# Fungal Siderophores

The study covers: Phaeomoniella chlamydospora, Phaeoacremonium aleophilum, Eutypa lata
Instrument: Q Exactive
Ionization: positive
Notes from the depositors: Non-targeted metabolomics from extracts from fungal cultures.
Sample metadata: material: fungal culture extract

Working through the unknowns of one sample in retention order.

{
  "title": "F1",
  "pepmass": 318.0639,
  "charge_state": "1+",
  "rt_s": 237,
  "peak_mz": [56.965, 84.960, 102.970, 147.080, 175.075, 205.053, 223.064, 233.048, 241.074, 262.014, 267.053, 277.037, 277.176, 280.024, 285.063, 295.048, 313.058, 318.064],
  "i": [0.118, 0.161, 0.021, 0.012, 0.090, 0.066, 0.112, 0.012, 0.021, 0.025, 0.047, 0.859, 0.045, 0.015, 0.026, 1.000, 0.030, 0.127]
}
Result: Reads as calcium adduct ion (CaC14H16NO5+). (p = 0.78)

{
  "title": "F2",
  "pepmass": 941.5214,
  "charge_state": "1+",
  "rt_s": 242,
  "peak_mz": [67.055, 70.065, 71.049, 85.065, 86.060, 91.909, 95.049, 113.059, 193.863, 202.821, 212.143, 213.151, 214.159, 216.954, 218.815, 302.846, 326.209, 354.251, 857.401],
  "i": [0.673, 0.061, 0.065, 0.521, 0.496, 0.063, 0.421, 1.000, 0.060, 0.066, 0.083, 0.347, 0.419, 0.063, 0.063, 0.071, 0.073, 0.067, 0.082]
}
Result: Small ions: 113.059 C6H9O2+, 95.049 C6H7O+, 86.060 C4H8NO+, 85.065 C5H9O+, 71.049 C4H7O+, 70.065 C4H8N+, 67.055 C5H7+. No confident formula. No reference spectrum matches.

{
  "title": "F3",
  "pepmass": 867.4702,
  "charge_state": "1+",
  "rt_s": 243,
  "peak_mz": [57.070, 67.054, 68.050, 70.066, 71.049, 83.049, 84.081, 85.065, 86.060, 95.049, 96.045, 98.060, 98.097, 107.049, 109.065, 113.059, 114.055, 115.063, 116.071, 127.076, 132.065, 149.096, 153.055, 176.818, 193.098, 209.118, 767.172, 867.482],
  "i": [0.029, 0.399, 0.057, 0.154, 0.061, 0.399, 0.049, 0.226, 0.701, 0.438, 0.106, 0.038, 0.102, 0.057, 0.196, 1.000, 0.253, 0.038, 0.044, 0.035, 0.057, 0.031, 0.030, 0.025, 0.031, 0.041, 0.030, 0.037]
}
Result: Small ions: 132.065 C5H10NO3+, 114.055 C5H8NO2+, 113.059 C6H9O2+, 109.065 C7H9O+, 107.049 C7H7O+, 98.097 C6H12N+, 96.045 C5H6NO+, 95.049 C6H7O+, 86.060 C4H8NO+, 85.065 C5H9O+, 83.049 C5H7O+, 71.049 C4H7O+, 70.066 C4H8N+, 68.050 C4H6N+, 67.054 C5H7+. No confident formula. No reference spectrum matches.

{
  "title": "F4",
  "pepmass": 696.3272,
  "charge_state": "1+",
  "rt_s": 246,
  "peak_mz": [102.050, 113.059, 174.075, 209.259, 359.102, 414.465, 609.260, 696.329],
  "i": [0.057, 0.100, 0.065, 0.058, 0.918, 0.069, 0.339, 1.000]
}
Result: Tentative composition C41H42N7O4+. (p = 0.63).
Chance of each structure for C41H41N7O4 [M+H]+: 20% Cc1c(Nc2nccc3cc(CN4CCC(O)C4)cnc23)cccc1-c1cccc(-c2nc3cc(N(C)CC(C)(C)C(=O)O)cc(C#N)c3o2)c1C; 9% Cc1c(Nc2nccc3cc(CN4CCC(O)C4)cnc23)cccc1-c1cccc(-c2nc3cc(CNCC(C)(C)C(=O)O)cc(C#N)c3o2)c1C; 6% Cc1c(Nc2nccc3cc(CN4CCC(O)C4)cnc23)cccc1-c1cccc(-c2nc3cc(CN(C)CC(C)C(=O)O)cc(C#N)c3o2)c1C; 4% Cc1ccccc1C1=CC=CC(Nc2nccc3cc(CN4CCC(O)C4)cnc23)(c2nc3cc(CN4CCC(C(=O)O)C4)cc(C#N)c3o2)C1C; 61% something else
Peaks: 696.329 precursor; 609.260 C37H33N6O3+ (C4H9NO lost); 174.075 C7H12NO4+; 113.059 C6H9O2+

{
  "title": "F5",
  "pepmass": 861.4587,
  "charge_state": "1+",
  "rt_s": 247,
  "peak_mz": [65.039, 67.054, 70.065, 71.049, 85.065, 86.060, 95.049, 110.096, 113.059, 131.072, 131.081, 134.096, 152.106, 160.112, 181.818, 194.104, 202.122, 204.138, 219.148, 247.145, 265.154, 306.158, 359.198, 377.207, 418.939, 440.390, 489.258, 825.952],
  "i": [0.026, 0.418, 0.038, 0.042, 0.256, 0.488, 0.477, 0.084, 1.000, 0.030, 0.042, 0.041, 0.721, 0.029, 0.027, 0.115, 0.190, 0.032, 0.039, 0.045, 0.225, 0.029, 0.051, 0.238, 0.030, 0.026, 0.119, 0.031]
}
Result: Small ions: 152.106 C9H14NO+, 113.059 C6H9O2+, 110.096 C7H12N+, 95.049 C6H7O+, 86.060 C4H8NO+, 85.065 C5H9O+, 67.054 C5H7+. No confident formula. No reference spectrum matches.

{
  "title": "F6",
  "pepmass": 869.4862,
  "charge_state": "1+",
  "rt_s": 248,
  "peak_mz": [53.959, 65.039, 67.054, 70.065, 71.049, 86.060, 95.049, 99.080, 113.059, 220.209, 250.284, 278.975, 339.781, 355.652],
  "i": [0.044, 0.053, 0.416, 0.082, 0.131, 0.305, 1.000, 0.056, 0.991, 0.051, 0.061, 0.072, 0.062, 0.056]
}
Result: Tentative composition C45H73O16+. (p = 0.89).
Peaks: 113.059 C6H9O2+; 99.080 C6H11O+; 95.049 C6H7O+; 71.049 C4H7O+; 67.054 C5H7+; 65.039 C5H5+

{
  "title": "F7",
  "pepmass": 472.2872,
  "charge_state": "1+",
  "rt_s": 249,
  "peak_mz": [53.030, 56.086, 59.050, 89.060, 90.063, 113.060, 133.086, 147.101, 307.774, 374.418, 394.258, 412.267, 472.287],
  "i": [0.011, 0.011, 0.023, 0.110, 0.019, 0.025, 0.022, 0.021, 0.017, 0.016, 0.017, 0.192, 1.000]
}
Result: Precursor loses C2H4O2 to 412.267. Small ions: 147.101 C7H15O3+, 133.086 C6H13O3+, 113.060 C6H9O2+, 89.060 C4H9O2+, 59.050 C3H7O+. Tentative formulas, best first: C22H43NNaO8+, score 0.36. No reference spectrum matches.

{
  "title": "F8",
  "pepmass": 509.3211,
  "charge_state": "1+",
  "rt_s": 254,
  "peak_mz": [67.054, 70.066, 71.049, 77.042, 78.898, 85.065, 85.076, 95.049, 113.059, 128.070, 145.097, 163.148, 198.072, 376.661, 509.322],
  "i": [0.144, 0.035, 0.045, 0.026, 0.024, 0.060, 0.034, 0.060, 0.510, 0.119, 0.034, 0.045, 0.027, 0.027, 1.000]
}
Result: Tentative formulas, best first: C27H45N2O7+, score 0.64. Under C27H45N2O7+: main product ions: 163.148 C12H19+, 145.097 C6H13N2O2+, 128.070 C6H10NO2+, 113.059 C6H9O2+, 95.049 C6H7O+, 85.076 C4H9N2+, 85.065 C5H9O+, 71.049 C4H7O+, 70.066 C4H8N+, 67.054 C5H7+. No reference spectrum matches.

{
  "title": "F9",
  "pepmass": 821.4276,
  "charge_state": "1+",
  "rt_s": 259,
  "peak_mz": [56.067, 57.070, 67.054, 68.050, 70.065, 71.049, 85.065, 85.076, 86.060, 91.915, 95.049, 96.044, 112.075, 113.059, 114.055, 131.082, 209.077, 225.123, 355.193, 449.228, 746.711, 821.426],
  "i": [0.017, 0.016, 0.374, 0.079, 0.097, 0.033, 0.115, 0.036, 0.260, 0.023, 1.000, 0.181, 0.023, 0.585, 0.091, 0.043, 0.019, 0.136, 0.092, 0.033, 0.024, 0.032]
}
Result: Small ions: 114.055 C5H8NO2+, 113.059 C6H9O2+, 96.044 C5H6NO+, 95.049 C6H7O+, 86.060 C4H8NO+, 85.065 C5H9O+, 70.065 C4H8N+, 68.050 C4H6N+, 67.054 C5H7+. No confident formula. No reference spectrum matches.

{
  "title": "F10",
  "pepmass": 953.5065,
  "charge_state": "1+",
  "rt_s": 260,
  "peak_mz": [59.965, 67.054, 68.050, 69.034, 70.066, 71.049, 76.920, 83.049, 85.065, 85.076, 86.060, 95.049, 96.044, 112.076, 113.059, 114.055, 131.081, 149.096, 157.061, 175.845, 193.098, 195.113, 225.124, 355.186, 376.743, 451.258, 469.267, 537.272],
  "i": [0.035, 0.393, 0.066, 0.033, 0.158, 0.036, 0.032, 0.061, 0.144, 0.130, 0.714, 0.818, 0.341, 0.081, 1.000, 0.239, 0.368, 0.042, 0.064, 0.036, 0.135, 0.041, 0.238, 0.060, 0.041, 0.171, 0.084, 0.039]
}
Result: Small ions: 157.061 C6H9N2O3+, 131.081 C5H11N2O2+, 114.055 C5H8NO2+, 113.059 C6H9O2+, 112.076 C6H10NO+, 96.044 C5H6NO+, 95.049 C6H7O+, 86.060 C4H8NO+, 85.076 C4H9N2+, 85.065 C5H9O+, 83.049 C5H7O+, 68.050 C4H6N+, 67.054 C5H7+. No confident formula. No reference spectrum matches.

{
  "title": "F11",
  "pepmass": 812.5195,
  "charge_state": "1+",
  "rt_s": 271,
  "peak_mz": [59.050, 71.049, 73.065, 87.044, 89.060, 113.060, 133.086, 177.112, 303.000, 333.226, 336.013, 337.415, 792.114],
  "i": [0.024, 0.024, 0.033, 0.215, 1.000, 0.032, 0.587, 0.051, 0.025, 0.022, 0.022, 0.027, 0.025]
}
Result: Likely formula C36H74O18 ([M+NH4]+, ion C36H78NO18+). Likely class: Organooxygen compounds. (p = 0.88).
Chance of each structure for C36H74O18 [M+NH4]+: 30% CCC(COCCOCCOCCOCCOCCO)(COCCOCCOCCOCCOCCO)COCCOCCOCCOCCOCCO; 5% CCC(COCCOCCOCCOCCO)(COCCOCCOCCOCCO)COCCOCCOCCOCCOCCOCCOCCO (in silico); 4% CCC(CO)(COCCOCCOCCOCCOCCOCCOCCO)COCCOCCOCCOCCOCCOCCOCCOCCO (in silico); 61% something else
Peaks: 177.112 C8H17O4+; 133.086 C6H13O3+; 89.060 C4H9O2+; 87.044 C4H7O2+

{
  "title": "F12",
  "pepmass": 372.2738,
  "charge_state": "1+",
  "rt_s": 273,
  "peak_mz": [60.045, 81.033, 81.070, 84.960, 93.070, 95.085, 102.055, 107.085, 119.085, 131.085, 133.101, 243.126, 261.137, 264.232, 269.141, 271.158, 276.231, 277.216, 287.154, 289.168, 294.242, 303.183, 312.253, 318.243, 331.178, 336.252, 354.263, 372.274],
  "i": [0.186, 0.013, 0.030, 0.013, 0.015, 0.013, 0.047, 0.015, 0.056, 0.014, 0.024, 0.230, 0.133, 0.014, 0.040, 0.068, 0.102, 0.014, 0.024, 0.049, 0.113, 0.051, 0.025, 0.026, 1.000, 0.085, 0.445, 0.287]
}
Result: Tentative composition C20H38NO5+. Some main peaks are unassigned, so the spectrum may be mixed.

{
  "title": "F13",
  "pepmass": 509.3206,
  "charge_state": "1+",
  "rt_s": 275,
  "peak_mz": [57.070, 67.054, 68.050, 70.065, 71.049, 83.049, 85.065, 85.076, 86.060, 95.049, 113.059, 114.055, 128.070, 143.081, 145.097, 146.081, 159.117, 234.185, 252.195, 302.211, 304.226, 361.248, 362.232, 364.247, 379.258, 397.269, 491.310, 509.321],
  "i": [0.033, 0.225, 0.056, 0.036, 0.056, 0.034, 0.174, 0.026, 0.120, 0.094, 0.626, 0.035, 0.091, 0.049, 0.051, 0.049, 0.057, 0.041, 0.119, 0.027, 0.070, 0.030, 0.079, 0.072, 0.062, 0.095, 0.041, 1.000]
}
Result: Likely formula C27H44N2O7 ([M+H]+, ion C27H45N2O7+). (p = 0.82).
Peaks: 509.321 precursor; 491.310 C27H43N2O6+ (H2O lost); 397.269 C21H37N2O5+; 379.258 C21H35N2O4+; 364.247 C21H34NO4+; 362.232 C21H32NO4+; 361.248 C21H33N2O3+; 304.226 C19H30NO2+; 302.211 C19H28NO2+; 252.195 C15H26NO2+; 234.185 C15H24NO+; 159.117 C12H15+; 146.081 C6H12NO3+; 145.097 C6H13N2O2+; 143.081 C6H11N2O2+; 128.070 C6H10NO2+; 114.055 C5H8NO2+; 113.059 C6H9O2+; 95.049 C6H7O+; 86.060 C4H8NO+; 85.076 C4H9N2+; 85.065 C5H9O+; 83.049 C5H7O+; 71.049 C4H7O+; 70.065 C4H8N+; 68.050 C4H6N+; 67.054 C5H7+; 57.070 C4H9+

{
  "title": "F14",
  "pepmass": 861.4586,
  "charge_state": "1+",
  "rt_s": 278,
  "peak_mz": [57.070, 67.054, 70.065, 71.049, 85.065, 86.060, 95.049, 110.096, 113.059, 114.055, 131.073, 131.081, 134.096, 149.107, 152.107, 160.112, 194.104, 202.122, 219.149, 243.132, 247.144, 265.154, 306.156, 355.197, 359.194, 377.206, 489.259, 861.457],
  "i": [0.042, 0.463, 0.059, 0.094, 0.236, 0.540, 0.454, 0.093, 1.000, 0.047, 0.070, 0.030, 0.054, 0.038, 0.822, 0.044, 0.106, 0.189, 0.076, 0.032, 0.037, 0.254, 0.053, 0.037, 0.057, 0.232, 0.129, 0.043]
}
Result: Small ions: 152.107 C9H14NO+, 134.096 C9H12N+, 113.059 C6H9O2+, 110.096 C7H12N+, 95.049 C6H7O+, 86.060 C4H8NO+, 85.065 C5H9O+, 71.049 C4H7O+, 70.065 C4H8N+, 67.054 C5H7+. No confident formula. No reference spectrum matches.

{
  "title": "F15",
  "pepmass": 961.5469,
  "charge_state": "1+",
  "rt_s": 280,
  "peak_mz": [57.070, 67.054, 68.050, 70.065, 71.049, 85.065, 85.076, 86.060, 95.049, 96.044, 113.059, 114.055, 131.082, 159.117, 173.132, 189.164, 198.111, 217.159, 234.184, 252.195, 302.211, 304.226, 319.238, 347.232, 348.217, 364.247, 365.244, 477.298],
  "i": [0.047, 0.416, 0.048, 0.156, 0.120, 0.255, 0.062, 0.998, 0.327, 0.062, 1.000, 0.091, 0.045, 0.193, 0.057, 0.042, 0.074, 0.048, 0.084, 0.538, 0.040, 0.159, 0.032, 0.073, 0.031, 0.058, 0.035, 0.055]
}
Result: Small ions: 173.132 C13H17+, 159.117 C12H15+, 114.055 C5H8NO2+, 113.059 C6H9O2+, 96.044 C5H6NO+, 95.049 C6H7O+, 86.060 C4H8NO+, 85.076 C4H9N2+, 85.065 C5H9O+, 71.049 C4H7O+, 70.065 C4H8N+, 67.054 C5H7+. No confident formula. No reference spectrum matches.

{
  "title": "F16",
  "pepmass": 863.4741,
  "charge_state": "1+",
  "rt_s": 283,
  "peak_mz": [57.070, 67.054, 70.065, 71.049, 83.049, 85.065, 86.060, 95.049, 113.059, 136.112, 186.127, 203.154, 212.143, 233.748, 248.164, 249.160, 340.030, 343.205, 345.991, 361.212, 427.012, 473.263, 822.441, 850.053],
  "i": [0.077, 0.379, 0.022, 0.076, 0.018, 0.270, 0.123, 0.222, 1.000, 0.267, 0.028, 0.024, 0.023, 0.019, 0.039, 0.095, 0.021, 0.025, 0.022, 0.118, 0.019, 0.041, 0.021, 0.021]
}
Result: Small ions: 136.112 C9H14N+, 113.059 C6H9O2+, 95.049 C6H7O+, 86.060 C4H8NO+, 85.065 C5H9O+, 71.049 C4H7O+, 67.054 C5H7+, 57.070 C4H9+. No confident formula. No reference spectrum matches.

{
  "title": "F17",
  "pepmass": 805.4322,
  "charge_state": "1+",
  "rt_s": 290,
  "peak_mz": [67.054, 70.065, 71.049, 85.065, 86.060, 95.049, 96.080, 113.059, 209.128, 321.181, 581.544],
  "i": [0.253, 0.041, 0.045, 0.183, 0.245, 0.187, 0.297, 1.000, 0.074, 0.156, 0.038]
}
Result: Small ions: 113.059 C6H9O2+, 96.080 C6H10N+, 95.049 C6H7O+, 86.060 C4H8NO+, 85.065 C5H9O+, 67.054 C5H7+. No confident formula. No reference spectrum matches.

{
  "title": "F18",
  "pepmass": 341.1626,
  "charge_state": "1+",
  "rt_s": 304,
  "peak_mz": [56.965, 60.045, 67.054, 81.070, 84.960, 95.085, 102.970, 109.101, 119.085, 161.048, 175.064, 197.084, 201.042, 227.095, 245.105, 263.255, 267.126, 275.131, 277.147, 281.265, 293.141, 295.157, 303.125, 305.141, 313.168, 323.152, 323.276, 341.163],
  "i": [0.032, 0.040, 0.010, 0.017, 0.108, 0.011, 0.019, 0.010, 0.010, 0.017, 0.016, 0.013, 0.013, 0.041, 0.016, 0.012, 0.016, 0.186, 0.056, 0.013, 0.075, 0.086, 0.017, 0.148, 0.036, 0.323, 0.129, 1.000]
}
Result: Reads as calcium adduct ion (CaC16H29O5+). (p = 0.55)

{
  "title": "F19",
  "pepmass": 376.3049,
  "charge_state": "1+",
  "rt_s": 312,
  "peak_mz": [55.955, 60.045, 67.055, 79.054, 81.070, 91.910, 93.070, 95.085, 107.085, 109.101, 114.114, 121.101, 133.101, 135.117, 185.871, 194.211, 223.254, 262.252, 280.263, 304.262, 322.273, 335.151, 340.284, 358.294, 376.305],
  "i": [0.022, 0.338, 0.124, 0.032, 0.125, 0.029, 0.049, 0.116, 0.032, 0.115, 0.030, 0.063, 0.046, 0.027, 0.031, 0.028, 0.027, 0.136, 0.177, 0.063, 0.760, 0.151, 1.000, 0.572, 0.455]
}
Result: A weak lead: Cer 20:0;O4, C20H41NO5, [M+H]+. (p = 0.66).
Peaks: 376.305 precursor; 358.294 C20H40NO4+ (H2O lost); 340.284 C20H38NO3+ (2 H2O lost); 322.273 C20H36NO2+ (3 H2O lost); 304.262 C20H34NO+ (H8O4 lost); 280.263 C18H34NO+ (C2H8O4 lost); 262.252 C18H32N+; 133.101 C10H13+; 121.101 C9H13+; 109.101 C8H13+; 95.085 C7H11+; 93.070 C7H9+; 81.070 C6H9+; 67.055 C5H7+; 60.045 C2H6NO+
